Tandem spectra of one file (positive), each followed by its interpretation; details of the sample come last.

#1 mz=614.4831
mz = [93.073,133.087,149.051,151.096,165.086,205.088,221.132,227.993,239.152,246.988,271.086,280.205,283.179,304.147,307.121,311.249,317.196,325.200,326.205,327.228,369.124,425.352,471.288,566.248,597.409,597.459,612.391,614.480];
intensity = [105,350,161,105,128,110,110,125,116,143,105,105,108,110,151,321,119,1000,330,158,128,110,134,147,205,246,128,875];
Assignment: Best ion formula, uncertain: C31H68NO10+. This scan alone may not settle the call. Elutes at 6.9 min.
Possible structures for C31H64O10 [M+NH4]+ (probability): CCCCCCCCCCCCCOCCOCCOCCOCCOCCOCCOCCOCCOCCO 13%; CC(C)CCCCCCCCCCOCCOCCOCCOCCOCCOCCOCCOCCOCCO 5%; something else 82%

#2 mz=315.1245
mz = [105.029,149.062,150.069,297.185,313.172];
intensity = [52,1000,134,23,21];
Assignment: Ion formula C18H19O5+; adduct and structure open. This scan alone may not settle the call. Much of the strong signal is not assigned to this ion. Elutes at 7.0 min.

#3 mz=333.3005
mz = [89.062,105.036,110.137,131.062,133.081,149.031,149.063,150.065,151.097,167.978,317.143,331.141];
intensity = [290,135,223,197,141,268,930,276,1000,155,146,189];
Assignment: Ion formula C19H41O4+; adduct and structure open. This scan alone may not settle the call. Much of the strong signal is not assigned to this ion. Elutes at 7.0 min.

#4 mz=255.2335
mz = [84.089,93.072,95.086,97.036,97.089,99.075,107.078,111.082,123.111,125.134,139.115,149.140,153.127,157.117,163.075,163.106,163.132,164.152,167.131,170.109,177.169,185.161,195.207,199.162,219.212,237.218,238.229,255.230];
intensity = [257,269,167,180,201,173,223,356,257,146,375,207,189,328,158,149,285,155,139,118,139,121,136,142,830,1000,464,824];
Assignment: Best ion formula, uncertain: C16H31O2+. Much of the strong signal is not assigned to this ion. Elutes at 7.1 min.

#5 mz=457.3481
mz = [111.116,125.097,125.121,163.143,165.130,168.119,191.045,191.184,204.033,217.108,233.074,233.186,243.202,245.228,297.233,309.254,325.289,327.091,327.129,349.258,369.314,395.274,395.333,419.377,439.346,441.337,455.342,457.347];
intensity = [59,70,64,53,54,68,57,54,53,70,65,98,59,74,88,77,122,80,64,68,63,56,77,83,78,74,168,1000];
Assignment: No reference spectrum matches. No formula scored well. By mass alone: 163.143 C7H19N2O2+, 111.116 C8H15+. Elutes at 7.2 min.

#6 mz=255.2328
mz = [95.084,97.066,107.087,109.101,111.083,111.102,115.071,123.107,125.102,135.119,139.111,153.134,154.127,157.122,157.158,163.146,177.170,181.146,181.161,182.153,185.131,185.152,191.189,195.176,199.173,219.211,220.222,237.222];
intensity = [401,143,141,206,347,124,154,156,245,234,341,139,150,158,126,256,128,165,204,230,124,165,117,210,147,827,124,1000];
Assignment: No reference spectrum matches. No formula scored well. Precursor loses H2O to 237.222, 2 H2O to 219.211, C4H8 to 199.173. Elutes at 7.2 min.

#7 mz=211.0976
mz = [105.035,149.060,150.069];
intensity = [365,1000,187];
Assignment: Likely 2-(2-Hydroxyethoxy)ethyl benzoate, O=C(OCCOCCO)c1ccccc1 (C11H14O4, [M+H]+). Class: Benzene and substituted derivatives. This scan alone may not settle the call. Elutes at 7.2 min.
Possible structures for C11H14O4 [M+H]+ (probability): 2-(2-Hydroxyethoxy)ethyl benzoate, O=C(OCCOCCO)c1ccccc1 75%; something else 25%

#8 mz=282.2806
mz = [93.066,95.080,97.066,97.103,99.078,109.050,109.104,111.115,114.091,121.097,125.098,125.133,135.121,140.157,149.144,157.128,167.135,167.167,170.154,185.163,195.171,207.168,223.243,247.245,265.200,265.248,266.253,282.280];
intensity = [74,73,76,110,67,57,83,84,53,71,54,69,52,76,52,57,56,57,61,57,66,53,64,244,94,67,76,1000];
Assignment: Best ion formula, uncertain: C18H36NO+. Elutes at 7.2 min.

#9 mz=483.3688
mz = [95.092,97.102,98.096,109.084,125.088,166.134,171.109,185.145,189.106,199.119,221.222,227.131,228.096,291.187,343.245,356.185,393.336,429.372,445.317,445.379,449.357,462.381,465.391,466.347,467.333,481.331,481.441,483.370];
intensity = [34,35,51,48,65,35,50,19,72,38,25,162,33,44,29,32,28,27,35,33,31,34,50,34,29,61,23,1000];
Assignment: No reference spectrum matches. No formula scored well. Precursor loses NH3 to 466.347. By mass alone: 98.096 C6H12N+, 97.102 C7H13+. Elutes at 7.8 min.

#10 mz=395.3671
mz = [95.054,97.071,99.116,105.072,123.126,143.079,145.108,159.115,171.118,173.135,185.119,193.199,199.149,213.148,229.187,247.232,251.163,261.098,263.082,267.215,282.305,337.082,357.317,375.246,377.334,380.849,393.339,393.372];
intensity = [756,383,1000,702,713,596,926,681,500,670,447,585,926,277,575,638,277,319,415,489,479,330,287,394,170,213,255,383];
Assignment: Best ion formula, uncertain: C29H47+. This scan alone may not settle the call. Much of the strong signal is not assigned to this ion. Elutes at 7.9 min.

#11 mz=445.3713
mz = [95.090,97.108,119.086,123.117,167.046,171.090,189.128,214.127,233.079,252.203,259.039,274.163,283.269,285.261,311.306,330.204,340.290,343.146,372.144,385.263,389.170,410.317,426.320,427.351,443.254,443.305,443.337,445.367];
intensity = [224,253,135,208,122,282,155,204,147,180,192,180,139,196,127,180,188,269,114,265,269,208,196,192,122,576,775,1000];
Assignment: Best ion formula, uncertain: C29H49O3+. This scan alone may not settle the call. Much of the strong signal is not assigned to this ion. Elutes at 8.0 min.

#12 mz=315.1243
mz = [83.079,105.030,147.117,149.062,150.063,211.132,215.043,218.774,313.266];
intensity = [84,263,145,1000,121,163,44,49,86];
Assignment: Ion formula C18H19O5+; adduct and structure open. This scan alone may not settle the call. Much of the strong signal is not assigned to this ion. Elutes at 8.2 min.

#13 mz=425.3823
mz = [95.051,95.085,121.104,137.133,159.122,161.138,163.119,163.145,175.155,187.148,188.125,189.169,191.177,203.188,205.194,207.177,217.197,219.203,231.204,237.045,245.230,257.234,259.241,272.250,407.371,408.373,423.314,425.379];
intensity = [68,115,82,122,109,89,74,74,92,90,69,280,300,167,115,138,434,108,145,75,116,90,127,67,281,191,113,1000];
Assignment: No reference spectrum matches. Ranked ion formulas (unconfirmed): C24H49N4O2+, score 0.66. Top candidate: [M+H]+ of C24H48N4O2. Precursor loses H2O to 407.371. By mass alone: 137.133 C10H17+, 95.051 C6H7O+. Elutes at 8.2 min.

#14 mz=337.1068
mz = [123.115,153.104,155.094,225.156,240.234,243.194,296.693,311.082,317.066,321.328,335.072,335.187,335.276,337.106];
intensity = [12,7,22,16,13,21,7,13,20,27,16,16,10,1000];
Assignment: Best ion formula, uncertain: C18H18NaO5+. Another ion of the same compound would help confirm this. Elutes at 8.4 min.

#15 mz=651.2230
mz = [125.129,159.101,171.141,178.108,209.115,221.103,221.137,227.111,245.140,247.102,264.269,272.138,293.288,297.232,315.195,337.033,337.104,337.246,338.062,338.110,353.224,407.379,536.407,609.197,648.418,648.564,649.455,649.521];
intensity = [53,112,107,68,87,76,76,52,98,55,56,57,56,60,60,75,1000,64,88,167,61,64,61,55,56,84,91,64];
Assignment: Best ion formula, uncertain: C36H36NaO10+. This scan alone may not settle the call. Elutes at 8.8 min.

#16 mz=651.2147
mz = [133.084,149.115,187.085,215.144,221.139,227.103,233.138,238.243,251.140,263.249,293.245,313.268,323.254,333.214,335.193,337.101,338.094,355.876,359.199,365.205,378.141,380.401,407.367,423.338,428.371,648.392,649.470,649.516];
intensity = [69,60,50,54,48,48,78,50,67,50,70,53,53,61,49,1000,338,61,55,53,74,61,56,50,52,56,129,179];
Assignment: Best ion formula, uncertain: C36H36NaO10+. This scan alone may not settle the call. Elutes at 8.9 min.

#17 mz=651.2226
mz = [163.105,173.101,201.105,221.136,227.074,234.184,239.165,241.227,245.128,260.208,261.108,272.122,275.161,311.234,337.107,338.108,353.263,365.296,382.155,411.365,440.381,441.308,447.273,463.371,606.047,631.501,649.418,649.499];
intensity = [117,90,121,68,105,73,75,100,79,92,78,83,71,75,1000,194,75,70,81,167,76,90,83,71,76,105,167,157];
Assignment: Ion formula C36H36NaO10+; adduct and structure open. This scan alone may not settle the call. Elutes at 8.9 min.

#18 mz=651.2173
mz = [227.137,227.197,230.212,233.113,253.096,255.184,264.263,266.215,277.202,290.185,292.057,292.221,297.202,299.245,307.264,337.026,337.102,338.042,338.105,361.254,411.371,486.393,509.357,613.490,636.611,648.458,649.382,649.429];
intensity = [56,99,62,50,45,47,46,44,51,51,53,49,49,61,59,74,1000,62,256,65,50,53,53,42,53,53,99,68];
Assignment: Ion formula C36H36NaO10+; adduct and structure open. This scan alone may not settle the call. Elutes at 9.1 min.

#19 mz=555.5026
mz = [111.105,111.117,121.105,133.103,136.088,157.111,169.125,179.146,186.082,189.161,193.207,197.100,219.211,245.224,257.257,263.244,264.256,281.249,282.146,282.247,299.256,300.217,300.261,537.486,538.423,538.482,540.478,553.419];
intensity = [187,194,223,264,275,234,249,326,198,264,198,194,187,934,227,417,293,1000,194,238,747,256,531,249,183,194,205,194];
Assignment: Best ion formula, uncertain: C34H67O5+. This scan alone may not settle the call. Much of the strong signal is not assigned to this ion. Elutes at 9.5 min.

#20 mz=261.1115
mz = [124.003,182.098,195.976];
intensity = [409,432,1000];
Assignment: Best ion formula, uncertain: C13H18NaO4+. Another ion of the same compound would help confirm this. Elutes at 9.8 min.

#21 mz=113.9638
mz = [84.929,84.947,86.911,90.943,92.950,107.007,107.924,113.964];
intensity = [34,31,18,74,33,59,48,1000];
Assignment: Probably not a sample metabolite as such: iron adduct ion, FeC2H4NO+. This scan alone may not settle the call. Elutes at 10.0 min.

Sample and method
Organism or sample type: Homo sapiens
Mass spectrometer: maXis
Preparation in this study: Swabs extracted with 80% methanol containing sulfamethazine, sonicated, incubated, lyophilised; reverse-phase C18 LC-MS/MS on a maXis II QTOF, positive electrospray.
Material: skin swab
Method: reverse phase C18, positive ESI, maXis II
Clinical group: deceased
Treatment: decomposition of donor body outdoors
Extract: 80% methanol
Title: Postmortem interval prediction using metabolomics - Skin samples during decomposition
